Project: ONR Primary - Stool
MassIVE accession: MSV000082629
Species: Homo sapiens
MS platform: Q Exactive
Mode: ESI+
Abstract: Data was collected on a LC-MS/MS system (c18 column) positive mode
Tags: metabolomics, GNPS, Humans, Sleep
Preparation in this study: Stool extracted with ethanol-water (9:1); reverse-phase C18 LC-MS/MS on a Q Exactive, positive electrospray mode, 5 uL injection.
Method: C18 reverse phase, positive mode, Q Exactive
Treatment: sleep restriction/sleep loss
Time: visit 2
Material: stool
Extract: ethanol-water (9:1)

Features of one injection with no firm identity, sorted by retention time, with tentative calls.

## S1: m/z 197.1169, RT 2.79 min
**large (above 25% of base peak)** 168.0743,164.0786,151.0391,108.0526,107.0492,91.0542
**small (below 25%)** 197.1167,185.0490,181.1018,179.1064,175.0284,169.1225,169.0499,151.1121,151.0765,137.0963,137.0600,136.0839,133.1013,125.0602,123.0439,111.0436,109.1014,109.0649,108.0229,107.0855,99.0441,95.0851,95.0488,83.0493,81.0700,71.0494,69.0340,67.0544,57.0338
Likely formula C11H16O3 ([M+H]+, ion C11H17O3+). Estimated probability 0.71.
Structure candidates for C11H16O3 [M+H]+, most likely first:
- Loliolide, CC1(C)CC(O)CC2(C)OC(=O)C=C12 (0.26)
- Phenol a, Cc1c(O)cc(O)cc1C(C)C(C)O (0.05)
- 5-ethyl-1,2,3-trimethoxybenzene, CCc1cc(OC)c(OC)c(OC)c1 (0.05)
- something else (0.64)
Peak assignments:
- 197.1167 C11H17O3+ precursor
- 179.1064 C11H15O2+ (loss of H2O)
- 169.1225 C10H17O2+ (loss of CO)
- 151.1121 C10H15O+ (loss of CH2O2)
- 137.0963 C9H13O+ (loss of C2H4O2)
- 137.0600 C8H9O2+ (loss of C3H8O)
- 133.1013 C10H13+ (loss of CH2O2 + H2O)
- 125.0602 C7H9O2+ (loss of C4H8O)
- 123.0439 C7H7O2+ (loss of C4H10O)
- 111.0436 C6H7O2+ (loss of C5H10O)
- 109.1014 C8H13+ (loss of C3H4O3)
- 109.0649 C7H9O+ (loss of C4H8O2)
- 107.0855 C8H11+ (loss of C3H6O3)
- 107.0492 C7H7O+ (loss of C4H10O2)
- 95.0851 C7H11+
- 95.0488 C6H7O+
- 91.0542 C7H7+
- 83.0493 C5H7O+
- 81.0700 C6H9+
- 71.0494 C4H7O+
- 69.0340 C4H5O+
- 67.0544 C5H7+

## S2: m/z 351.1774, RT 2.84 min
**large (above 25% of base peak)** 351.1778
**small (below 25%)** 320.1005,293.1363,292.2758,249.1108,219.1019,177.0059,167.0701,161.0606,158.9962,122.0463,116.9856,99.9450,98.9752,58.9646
Best ion formula, uncertain: C17H28NaO6+. A better scan would help confirm this.

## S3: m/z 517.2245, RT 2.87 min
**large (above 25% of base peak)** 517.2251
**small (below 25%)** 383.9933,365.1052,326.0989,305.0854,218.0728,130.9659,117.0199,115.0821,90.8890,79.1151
Best ion formula, uncertain: C22H38NaO12+. Estimated probability 0.82.
Peak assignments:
- 517.2251 C22H38NaO12+ precursor
- 365.1052 C12H22NaO11+
- 218.0728 C16H10O+•

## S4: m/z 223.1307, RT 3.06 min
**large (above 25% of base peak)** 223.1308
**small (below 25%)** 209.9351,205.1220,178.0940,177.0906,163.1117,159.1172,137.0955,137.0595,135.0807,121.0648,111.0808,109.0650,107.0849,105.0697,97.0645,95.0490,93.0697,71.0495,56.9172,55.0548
By mass alone: 137.0955 C9H13O+, 111.0808 C7H11O+, 105.0697 C8H9+, 97.0645 C6H9O+, 95.0490 C6H7O+, 93.0697 C7H9+, 71.0495 C4H7O+.

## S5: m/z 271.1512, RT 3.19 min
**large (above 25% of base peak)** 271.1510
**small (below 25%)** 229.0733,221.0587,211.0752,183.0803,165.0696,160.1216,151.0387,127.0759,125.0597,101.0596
Best ion formula, uncertain: C12H24NaO5+. Another ion of the same compound would help confirm this.

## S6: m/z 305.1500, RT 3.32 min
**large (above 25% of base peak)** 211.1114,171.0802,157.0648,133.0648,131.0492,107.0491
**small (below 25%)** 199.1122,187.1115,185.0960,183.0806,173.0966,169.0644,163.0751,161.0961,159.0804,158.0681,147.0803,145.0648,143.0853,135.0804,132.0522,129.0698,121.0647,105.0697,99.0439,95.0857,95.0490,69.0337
Likely formula C16H20N2O4 ([M+H]+, ion C16H21N2O4+). A better scan would help confirm this. Estimated probability 0.78.
Peak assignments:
- 211.1114 C15H15O+ (loss of CH6N2O3)
- 187.1115 C13H15O+
- 185.0960 C13H13O+
- 183.0806 C13H11O+
- 173.0966 C12H13O+
- 171.0802 C12H11O+
- 161.0961 C11H13O+
- 159.0804 C11H11O+
- 157.0648 C11H9O+
- 147.0803 C10H11O+
- 145.0648 C10H9O+
- 135.0804 C9H11O+
- 133.0648 C9H9O+
- 131.0492 C9H7O+
- 129.0698 C10H9+
- 121.0647 C8H9O+
- 107.0491 C7H7O+

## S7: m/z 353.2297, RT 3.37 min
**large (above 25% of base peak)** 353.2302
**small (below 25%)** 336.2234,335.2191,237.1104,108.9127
Best ion formula, uncertain: C18H34NaO5+. Estimated probability 0.85.
Peak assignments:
- 353.2302 C18H34NaO5+ precursor
- 335.2191 C18H32NaO4+ (loss of H2O)
- 237.1104 C11H18NaO4+

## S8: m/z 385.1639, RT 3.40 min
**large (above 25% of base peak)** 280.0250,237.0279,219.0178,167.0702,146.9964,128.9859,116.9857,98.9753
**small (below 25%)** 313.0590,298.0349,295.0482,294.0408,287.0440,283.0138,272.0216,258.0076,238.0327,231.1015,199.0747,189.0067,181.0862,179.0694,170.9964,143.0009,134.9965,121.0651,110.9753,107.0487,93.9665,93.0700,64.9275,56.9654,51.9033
Best ion formula, uncertain: C22H25O6+. Some main peaks are unassigned, so the spectrum may be mixed.

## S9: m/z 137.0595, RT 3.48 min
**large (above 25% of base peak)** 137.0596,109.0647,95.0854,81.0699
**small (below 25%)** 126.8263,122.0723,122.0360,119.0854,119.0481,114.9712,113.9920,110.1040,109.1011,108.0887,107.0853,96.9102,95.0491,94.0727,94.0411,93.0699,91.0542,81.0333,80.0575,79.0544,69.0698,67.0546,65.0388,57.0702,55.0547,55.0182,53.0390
Composition C8H9O2+; not identified further. Estimated probability 1.00.
Peak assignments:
- 137.0596 C8H9O2+ precursor
- 122.0360 C7H6O2+•
- 109.0647 C7H9O+ (loss of CO)
- 95.0491 C6H7O+ (loss of C2H2O)
- 93.0699 C7H9+ (loss of CO2)
- 91.0542 C7H7+ (loss of CH2O2)
- 81.0699 C6H9+ (loss of C2O2)
- 81.0333 C5H5O+ (loss of C3H4O)
- 79.0544 C6H7+ (loss of C2H2O2)
- 67.0546 C5H7+ (loss of C3H2O2)
- 55.0547 C4H7+ (loss of C4H2O2)
- 55.0182 C3H3O+ (loss of C5H6O)

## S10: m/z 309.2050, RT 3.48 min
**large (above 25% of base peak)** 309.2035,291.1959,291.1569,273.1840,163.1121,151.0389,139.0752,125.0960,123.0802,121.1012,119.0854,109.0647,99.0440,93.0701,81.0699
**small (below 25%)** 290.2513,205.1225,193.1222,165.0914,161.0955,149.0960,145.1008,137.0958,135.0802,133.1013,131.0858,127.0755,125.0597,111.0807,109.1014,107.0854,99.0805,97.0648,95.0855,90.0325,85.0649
Best ion formula, uncertain: C18H29O4+. Estimated probability 0.87.
Peak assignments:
- 309.2035 C18H29O4+ precursor
- 291.1959 C18H27O3+ (loss of H2O)
- 273.1840 C18H25O2+ (loss of 2 H2O)
- 205.1225 C13H17O2+
- 193.1222 C12H17O2+
- 165.0914 C10H13O2+
- 163.1121 C11H15O+
- 161.0955 C11H13O+
- 151.0389 C8H7O3+
- 149.0960 C10H13O+
- 145.1008 C11H13+
- 139.0752 C8H11O2+
- 137.0958 C9H13O+
- 135.0802 C9H11O+
- 133.1013 C10H13+
- 131.0858 C10H11+
- 127.0755 C7H11O2+
- 125.0960 C8H13O+
- 125.0597 C7H9O2+
- 123.0802 C8H11O+
- 121.1012 C9H13+
- 119.0854 C9H11+
- 111.0807 C7H11O+
- 109.1014 C8H13+
- 109.0647 C7H9O+
- 107.0854 C8H11+
- 99.0805 C6H11O+
- 99.0440 C5H7O2+
- 97.0648 C6H9O+
- 95.0855 C7H11+
- 93.0701 C7H9+
- 85.0649 C5H9O+
- 81.0699 C6H9+

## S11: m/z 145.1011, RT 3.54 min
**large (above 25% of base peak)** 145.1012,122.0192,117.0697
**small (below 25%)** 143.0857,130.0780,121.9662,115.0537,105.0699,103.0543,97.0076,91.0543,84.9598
Composition C11H13+; not identified further.

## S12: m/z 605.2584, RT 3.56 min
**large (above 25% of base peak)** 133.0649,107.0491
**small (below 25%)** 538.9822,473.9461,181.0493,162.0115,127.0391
Best ion formula, uncertain: C31H41O12+. Estimated probability 0.68.
Peak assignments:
- 181.0493 C9H9O4+
- 133.0649 C9H9O+
- 127.0391 C6H7O3+
- 107.0491 C7H7O+

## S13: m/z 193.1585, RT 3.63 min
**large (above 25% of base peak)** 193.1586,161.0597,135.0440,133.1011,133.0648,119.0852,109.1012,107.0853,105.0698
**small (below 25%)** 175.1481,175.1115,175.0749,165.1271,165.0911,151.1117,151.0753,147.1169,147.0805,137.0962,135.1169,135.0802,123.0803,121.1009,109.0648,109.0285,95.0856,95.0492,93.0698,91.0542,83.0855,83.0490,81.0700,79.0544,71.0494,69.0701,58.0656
Composition C13H21O+; not identified further. Estimated probability 1.00.
Peak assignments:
- 193.1586 C13H21O+ precursor
- 175.1481 C13H19+ (loss of H2O)
- 165.1271 C11H17O+ (loss of C2H4)
- 151.1117 C10H15O+ (loss of C3H6)
- 147.1169 C11H15+ (loss of C2H6O)
- 137.0962 C9H13O+ (loss of C4H8)
- 135.1169 C10H15+ (loss of C3H6O)
- 135.0802 C9H11O+ (loss of C4H10)
- 133.1011 C10H13+ (loss of C3H8O)
- 123.0803 C8H11O+ (loss of C5H10)
- 121.1009 C9H13+ (loss of C4H8O)
- 119.0852 C9H11+ (loss of C4H10O)
- 109.1012 C8H13+ (loss of C5H8O)
- 109.0648 C7H9O+ (loss of C6H12)
- 107.0853 C8H11+ (loss of C5H10O)
- 105.0698 C8H9+ (loss of C5H12O)
- 95.0856 C7H11+ (loss of C6H10O)
- 95.0492 C6H7O+ (loss of C7H14)
- 93.0698 C7H9+
- 91.0542 C7H7+
- 83.0855 C6H11+
- 83.0490 C5H7O+
- 81.0700 C6H9+
- 79.0544 C6H7+
- 71.0494 C4H7O+
- 69.0701 C5H9+

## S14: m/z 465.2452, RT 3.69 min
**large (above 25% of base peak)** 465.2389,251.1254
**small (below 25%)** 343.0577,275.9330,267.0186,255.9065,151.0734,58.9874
Formula candidates: C23H38NaO8+ (49% of fragment height).

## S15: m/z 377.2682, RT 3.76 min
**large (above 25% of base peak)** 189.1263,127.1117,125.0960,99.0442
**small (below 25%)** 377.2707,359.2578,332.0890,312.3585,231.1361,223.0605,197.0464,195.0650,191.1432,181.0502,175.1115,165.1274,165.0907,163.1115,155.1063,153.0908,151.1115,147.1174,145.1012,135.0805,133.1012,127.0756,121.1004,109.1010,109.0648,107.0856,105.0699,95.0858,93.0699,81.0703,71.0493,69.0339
Composition C23H37O4+; not identified further. A better scan would help confirm this. Estimated probability 0.98.
Peak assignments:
- 377.2707 C23H37O4+ precursor
- 359.2578 C23H35O3+ (loss of H2O)
- 195.0650 C10H11O4+
- 191.1432 C13H19O+
- 189.1263 C13H17O+
- 181.0502 C9H9O4+
- 175.1115 C12H15O+
- 165.1274 C11H17O+
- 165.0907 C10H13O2+
- 163.1115 C11H15O+
- 155.1063 C9H15O2+
- 153.0908 C9H13O2+
- 151.1115 C10H15O+
- 147.1174 C11H15+
- 145.1012 C11H13+
- 135.0805 C9H11O+
- 133.1012 C10H13+
- 127.1117 C8H15O+
- 127.0756 C7H11O2+
- 125.0960 C8H13O+
- 121.1004 C9H13+
- 109.1010 C8H13+
- 109.0648 C7H9O+
- 107.0856 C8H11+
- 105.0699 C8H9+
- 99.0442 C5H7O2+
- 95.0858 C7H11+
- 93.0699 C7H9+
- 81.0703 C6H9+
- 71.0493 C4H7O+
- 69.0339 C4H5O+

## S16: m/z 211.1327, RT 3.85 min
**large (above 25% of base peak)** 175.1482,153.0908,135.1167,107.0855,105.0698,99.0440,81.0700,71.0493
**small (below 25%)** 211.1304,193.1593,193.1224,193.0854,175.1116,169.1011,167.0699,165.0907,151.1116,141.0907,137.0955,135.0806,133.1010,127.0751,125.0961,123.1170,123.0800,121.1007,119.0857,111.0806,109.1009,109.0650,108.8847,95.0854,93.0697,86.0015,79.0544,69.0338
Likely formula C12H18O3 ([M+H]+, ion C12H19O3+). Estimated probability 0.72.
Peak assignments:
- 211.1304 C12H19O3+ precursor
- 193.1224 C12H17O2+ (loss of H2O)
- 175.1116 C12H15O+ (loss of 2 H2O)
- 167.0699 C9H11O3+ (loss of C3H8)
- 165.0907 C10H13O2+ (loss of C2H6O)
- 153.0908 C9H13O2+ (loss of C3H6O)
- 151.1116 C10H15O+ (loss of C2H4O2)
- 141.0907 C8H13O2+ (loss of C4H6O)
- 137.0955 C9H13O+ (loss of C3H6O2)
- 135.1167 C10H15+ (loss of C2H4O3)
- 135.0806 C9H11O+ (loss of C3H8O2)
- 133.1010 C10H13+ (loss of C2H6O3)
- 127.0751 C7H11O2+ (loss of C5H8O)
- 125.0961 C8H13O+ (loss of C4H6O2)
- 123.1170 C9H15+ (loss of C3H4O3)
- 123.0800 C8H11O+ (loss of C4H8O2)
- 121.1007 C9H13+ (loss of C3H6O3)
- 119.0857 C9H11+ (loss of C3H8O3)
- 111.0806 C7H11O+
- 109.1009 C8H13+
- 109.0650 C7H9O+
- 107.0855 C8H11+
- 105.0698 C8H9+
- 99.0440 C5H7O2+
- 95.0854 C7H11+
- 93.0697 C7H9+
- 81.0700 C6H9+
- 79.0544 C6H7+
- 71.0493 C4H7O+
- 69.0338 C4H5O+
